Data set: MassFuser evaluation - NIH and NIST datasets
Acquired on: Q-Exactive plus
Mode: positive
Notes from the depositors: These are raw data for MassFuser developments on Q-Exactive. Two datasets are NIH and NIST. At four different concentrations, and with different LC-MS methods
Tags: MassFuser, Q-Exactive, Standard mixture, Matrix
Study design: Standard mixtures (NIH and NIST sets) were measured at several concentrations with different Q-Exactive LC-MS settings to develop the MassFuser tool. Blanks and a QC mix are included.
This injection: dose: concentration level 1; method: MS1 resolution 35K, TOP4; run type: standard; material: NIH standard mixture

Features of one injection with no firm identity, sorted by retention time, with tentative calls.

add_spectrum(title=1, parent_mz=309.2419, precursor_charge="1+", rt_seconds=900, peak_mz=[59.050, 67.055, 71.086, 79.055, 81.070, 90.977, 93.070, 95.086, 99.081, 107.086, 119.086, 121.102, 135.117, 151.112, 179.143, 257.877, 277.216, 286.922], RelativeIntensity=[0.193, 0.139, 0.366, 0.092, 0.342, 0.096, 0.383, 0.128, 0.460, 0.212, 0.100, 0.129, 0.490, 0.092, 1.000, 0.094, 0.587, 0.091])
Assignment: A weak lead: FA 18:3;O methyl ester, C19H32O3, [M+H]+. Estimated probability 0.62.
Peak assignments: 277.216 = C18H29O2+ (CH4O lost); 179.143 = C12H19O+; 151.112 = C10H15O+; 135.117 = C10H15+; 121.102 = C9H13+; 119.086 = C9H11+; 107.086 = C8H11+; 99.081 = C6H11O+; 95.086 = C7H11+; 93.070 = C7H9+; 81.070 = C6H9+; 79.055 = C6H7+; 71.086 = C5H11+; 67.055 = C5H7+; 59.050 = C3H7O+

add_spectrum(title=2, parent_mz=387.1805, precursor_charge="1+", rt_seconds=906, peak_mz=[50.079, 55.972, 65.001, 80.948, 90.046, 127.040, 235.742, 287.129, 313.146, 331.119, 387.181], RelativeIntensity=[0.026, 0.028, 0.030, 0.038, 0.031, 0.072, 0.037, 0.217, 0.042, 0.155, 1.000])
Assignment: Likely formula C22H26O6 ([M+H]+, ion C22H27O6+). This scan alone may not settle the call. Estimated probability 0.89.
Peak assignments: 387.181 = precursor; 331.119 = C18H19O6+ (C4H8 lost); 287.129 = C17H19O4+; 127.040 = C6H7O3+; 90.046 = C7H6+•

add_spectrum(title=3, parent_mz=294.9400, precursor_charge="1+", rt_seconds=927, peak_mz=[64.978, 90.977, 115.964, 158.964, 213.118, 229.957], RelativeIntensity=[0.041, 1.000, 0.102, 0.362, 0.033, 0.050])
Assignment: Reads as inorganic or metal-containing ion. Estimated probability 0.80.

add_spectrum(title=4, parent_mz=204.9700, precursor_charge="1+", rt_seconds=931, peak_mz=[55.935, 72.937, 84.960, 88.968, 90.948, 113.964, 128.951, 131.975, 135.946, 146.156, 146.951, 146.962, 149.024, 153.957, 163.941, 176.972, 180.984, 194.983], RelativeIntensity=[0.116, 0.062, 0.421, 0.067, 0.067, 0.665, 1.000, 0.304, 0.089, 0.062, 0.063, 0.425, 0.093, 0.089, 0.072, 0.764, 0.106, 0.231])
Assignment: Reads as inorganic or metal-containing ion. Estimated probability 0.80.

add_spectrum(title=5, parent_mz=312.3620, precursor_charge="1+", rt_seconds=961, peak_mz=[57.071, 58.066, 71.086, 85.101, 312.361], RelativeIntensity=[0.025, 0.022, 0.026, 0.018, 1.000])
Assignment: Likely formula C21H45N ([M+H]+, ion C21H46N+). Likely class: Organonitrogen compounds. Estimated probability 0.81.
Structure candidates for C21H45N [M+H]+, most likely first: N,N-dimethylnonadecan-1-amine, CCCCCCCCCCCCCCCCCCCN(C)C, p=0.33; not listed, p=0.67
Peak assignments: 312.361 = precursor; 85.101 = C6H13+; 71.086 = C5H11+; 58.066 = C3H8N+; 57.071 = C4H9+

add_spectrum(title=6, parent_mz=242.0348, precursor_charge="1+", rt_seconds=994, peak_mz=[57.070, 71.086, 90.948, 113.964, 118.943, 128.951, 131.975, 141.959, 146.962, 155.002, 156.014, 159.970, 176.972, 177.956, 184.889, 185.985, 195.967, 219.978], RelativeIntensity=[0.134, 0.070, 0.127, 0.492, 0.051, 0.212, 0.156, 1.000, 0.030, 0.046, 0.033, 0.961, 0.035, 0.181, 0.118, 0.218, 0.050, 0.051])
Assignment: Reads as inorganic or metal-containing ion. Estimated probability 0.80.

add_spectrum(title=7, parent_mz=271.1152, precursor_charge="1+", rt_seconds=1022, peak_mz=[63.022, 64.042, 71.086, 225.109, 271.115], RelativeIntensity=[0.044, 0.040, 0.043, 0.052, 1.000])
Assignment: Tentative composition C11H20NaO6+. Estimated probability 0.55.
Peak assignments: 271.115 = precursor; 225.109 = C10H18NaO4+ (CH2O2 lost); 71.086 = C5H11+; 63.022 = C5H3+

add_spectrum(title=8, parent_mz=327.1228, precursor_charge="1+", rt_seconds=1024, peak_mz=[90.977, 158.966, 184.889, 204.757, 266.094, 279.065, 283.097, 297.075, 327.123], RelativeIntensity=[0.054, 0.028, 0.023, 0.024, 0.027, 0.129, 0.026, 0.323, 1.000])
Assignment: The ion is C19H19O5+. This scan alone may not settle the call. Estimated probability 0.97.
Peak assignments: 327.123 = precursor; 297.075 = C17H13O5+ (C2H6 lost); 283.097 = C17H15O4+ (C2H4O lost); 279.065 = C17H11O4+ (C2H8O lost)

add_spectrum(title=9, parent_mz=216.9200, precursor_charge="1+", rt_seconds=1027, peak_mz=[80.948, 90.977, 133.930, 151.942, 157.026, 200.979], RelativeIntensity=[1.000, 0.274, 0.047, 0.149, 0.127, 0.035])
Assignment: Reads as inorganic or metal-containing ion. Estimated probability 0.80.

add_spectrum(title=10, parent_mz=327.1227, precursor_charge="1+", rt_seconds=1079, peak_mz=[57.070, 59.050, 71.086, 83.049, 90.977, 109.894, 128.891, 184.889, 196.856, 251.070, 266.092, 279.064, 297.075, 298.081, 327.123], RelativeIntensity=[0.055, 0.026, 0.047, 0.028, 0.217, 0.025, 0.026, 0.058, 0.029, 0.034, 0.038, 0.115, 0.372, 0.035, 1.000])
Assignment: The ion is C19H19O5+. This scan alone may not settle the call.

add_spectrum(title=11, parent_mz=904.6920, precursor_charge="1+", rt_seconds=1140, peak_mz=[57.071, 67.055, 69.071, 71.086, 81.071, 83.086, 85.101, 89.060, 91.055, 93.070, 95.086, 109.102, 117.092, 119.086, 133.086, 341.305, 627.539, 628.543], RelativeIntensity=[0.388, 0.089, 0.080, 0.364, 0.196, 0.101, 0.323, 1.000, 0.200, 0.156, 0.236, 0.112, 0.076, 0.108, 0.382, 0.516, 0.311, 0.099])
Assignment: [M+NH4]+ of C46H94O15; a weak lead is CCCCCCCCCCCCCCCCCCOCCOCCOCCOCCOCCOCCOCCOCCOCCOCCOCCOCCOCCOCCO or something close to it. Estimated probability 0.61.
Structure candidates for C46H94O15 [M+NH4]+, most likely first: CCCCCCCCCCCCCCCCCCOCCOCCOCCOCCOCCOCCOCCOCCOCCOCCOCCOCCOCCOCCO, p=0.61; not listed, p=0.39
Peak assignments: 341.305 = C21H41O3+; 133.086 = C6H13O3+; 119.086 = C9H11+; 117.092 = C6H13O2+; 109.102 = C8H13+; 95.086 = C7H11+; 93.070 = C7H9+; 91.055 = C7H7+; 89.060 = C4H9O2+; 85.101 = C6H13+; 83.086 = C6H11+; 81.071 = C6H9+; 71.086 = C5H11+; 69.071 = C5H9+; 67.055 = C5H7+; 57.071 = C4H9+

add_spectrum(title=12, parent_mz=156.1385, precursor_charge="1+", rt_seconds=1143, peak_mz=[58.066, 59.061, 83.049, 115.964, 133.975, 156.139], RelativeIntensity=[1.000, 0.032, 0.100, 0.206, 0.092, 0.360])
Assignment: [M+H]+ of C9H17NO; a weak lead is Triacetonamine, CC1(C)CC(=O)CC(C)(C)N1 or something close to it. Estimated probability 0.65.
Structure candidates for C9H17NO [M+H]+, most likely first: Triacetonamine, CC1(C)CC(=O)CC(C)(C)N1, p=0.40; 1-ethyl-2,2-dimethylpiperidin-4-one, CCN1CCC(=O)CC1(C)C, p=0.04; not listed, p=0.56
Peak assignments: 156.139 = precursor; 83.049 = C5H7O+ (C4H11N lost); 58.066 = C3H8N+ (C6H10O lost)

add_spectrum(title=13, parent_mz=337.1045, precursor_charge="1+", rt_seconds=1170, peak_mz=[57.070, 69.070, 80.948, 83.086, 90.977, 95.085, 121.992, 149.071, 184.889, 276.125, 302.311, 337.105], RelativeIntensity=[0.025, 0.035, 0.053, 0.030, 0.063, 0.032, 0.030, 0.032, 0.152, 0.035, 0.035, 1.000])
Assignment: Small ions: 95.085 C7H11+, 83.086 C6H11+, 69.070 C5H9+, 57.070 C4H9+.

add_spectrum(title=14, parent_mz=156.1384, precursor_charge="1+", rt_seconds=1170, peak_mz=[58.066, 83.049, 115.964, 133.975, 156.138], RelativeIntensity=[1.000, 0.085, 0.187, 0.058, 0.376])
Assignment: [M+H]+ of C9H17NO; a weak lead is Triacetonamine, CC1(C)CC(=O)CC(C)(C)N1 or something close to it. Estimated probability 0.65.
Structure candidates for C9H17NO [M+H]+, most likely first: Triacetonamine, CC1(C)CC(=O)CC(C)(C)N1, p=0.41; not listed, p=0.59
Peak assignments: 156.138 = precursor; 83.049 = C5H7O+ (C4H11N lost); 58.066 = C3H8N+ (C6H10O lost)

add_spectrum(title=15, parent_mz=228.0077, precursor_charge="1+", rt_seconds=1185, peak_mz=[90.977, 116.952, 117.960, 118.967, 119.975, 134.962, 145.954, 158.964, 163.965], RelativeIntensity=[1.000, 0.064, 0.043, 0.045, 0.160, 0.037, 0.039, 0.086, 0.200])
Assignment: Reads as inorganic or metal-containing ion. Estimated probability 0.80.

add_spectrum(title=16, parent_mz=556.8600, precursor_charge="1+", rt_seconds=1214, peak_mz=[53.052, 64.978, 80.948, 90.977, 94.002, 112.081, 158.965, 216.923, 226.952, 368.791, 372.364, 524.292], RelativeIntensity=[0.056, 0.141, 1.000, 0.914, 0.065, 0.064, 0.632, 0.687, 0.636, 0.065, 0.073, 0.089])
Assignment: Reads as inorganic or metal-containing ion. Estimated probability 0.80.

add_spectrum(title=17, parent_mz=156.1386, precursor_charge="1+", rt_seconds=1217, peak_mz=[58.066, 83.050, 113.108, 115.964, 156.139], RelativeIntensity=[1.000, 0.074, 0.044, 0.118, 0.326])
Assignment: [M+H]+ of C9H17NO; a weak lead is Triacetonamine, CC1(C)CC(=O)CC(C)(C)N1 or something close to it. Estimated probability 0.65.
Structure candidates for C9H17NO [M+H]+, most likely first: Triacetonamine, CC1(C)CC(=O)CC(C)(C)N1, p=0.39; 1-ethyl-2,2-dimethylpiperidin-4-one, CCN1CCC(=O)CC1(C)C, p=0.04; not listed, p=0.57
Peak assignments: 156.139 = precursor; 83.050 = C5H7O+ (C4H11N lost); 58.066 = C3H8N+ (C6H10O lost)

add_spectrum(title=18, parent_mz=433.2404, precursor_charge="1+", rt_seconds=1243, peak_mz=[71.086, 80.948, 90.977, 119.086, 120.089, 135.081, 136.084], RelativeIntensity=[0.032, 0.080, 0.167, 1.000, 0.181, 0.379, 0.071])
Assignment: Small ions: 135.081 C9H11O+, 119.086 C9H11+.

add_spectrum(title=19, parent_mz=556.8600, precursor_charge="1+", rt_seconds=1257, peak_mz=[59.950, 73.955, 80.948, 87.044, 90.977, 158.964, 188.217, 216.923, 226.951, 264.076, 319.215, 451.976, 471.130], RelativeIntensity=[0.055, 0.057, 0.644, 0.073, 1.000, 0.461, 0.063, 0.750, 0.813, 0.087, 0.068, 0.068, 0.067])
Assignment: Reads as inorganic or metal-containing ion. Estimated probability 0.80.

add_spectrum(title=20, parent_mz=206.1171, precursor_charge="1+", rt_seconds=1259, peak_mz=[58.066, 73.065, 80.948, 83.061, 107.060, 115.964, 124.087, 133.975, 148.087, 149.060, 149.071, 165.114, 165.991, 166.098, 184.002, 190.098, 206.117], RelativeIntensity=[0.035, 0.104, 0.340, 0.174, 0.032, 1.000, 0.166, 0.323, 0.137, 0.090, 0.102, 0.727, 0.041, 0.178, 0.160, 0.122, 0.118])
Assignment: Small ions: 166.098 C8H12N3O+, 165.114 C8H13N4+, 148.087 C8H10N3+, 83.061 C4H7N2+, 73.065 C4H9O+.

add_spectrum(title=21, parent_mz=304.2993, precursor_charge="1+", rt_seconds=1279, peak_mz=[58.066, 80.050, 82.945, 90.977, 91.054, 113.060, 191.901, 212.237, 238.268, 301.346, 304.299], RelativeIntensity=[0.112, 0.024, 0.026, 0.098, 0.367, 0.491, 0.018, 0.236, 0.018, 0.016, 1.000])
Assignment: [M]+ of C21H38N: Benzododecinium, CCCCCCCCCCCC[N+](C)(C)Cc1ccccc1, or an isomer much like it. Estimated probability 0.98.
Structure candidates for C21H38N [M]+, most likely first: Benzododecinium, CCCCCCCCCCCC[N+](C)(C)Cc1ccccc1, p=0.98; not listed, p=0.02
Peak assignments: 304.299 = precursor; 212.237 = C14H30N+ (C7H8 lost); 91.054 = C7H7+; 80.050 = C5H6N+; 58.066 = C3H8N+

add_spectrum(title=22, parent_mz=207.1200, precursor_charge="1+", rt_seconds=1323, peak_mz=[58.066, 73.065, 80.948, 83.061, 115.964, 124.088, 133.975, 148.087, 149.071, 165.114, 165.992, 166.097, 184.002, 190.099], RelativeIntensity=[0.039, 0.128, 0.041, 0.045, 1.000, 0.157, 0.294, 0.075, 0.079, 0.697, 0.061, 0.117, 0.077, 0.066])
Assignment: Unassigned.

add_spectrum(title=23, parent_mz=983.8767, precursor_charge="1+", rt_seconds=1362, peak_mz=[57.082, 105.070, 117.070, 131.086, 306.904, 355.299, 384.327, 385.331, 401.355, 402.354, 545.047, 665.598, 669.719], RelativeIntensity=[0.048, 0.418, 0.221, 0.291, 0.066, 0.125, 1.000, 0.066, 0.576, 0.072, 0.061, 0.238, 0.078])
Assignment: Small ions: 131.086 C10H11+, 117.070 C9H9+, 105.070 C8H9+.

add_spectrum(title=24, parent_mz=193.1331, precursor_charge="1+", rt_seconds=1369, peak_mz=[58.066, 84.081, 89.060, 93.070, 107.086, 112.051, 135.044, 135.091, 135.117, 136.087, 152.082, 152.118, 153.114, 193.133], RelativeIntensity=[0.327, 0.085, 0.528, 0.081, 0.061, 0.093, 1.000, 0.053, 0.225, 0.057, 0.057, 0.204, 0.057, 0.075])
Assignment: Small ions: 153.114 C7H13N4+, 152.118 C8H14N3+, 136.087 C7H10N3+, 135.117 C10H15+, 135.091 C8H11N2+, 107.086 C8H11+, 93.070 C7H9+, 84.081 C5H10N+, 58.066 C3H8N+.

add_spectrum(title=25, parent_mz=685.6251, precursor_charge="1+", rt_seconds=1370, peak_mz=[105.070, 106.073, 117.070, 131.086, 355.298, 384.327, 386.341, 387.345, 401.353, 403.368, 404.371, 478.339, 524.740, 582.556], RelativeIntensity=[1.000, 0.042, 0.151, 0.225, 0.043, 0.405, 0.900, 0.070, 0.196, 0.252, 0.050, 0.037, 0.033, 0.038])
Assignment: Likely formula C44H80N2O3 ([M+H]+, ion C44H81N2O3+). Estimated probability 0.83.
Structure candidates for C44H80N2O3 [M+H]+, most likely first: CCCCCCCCCCCCCCCCCC(=O)NCc1cccc(CNC(=O)CCCCCCCCCCC(O)CCCCCC)c1, p=0.30; not listed, p=0.70
Peak assignments: 403.368 = C26H47N2O+; 401.353 = C26H45N2O+; 386.341 = C26H44NO+; 384.327 = C26H42NO+; 131.086 = C10H11+; 117.070 = C9H9+; 105.070 = C8H9+
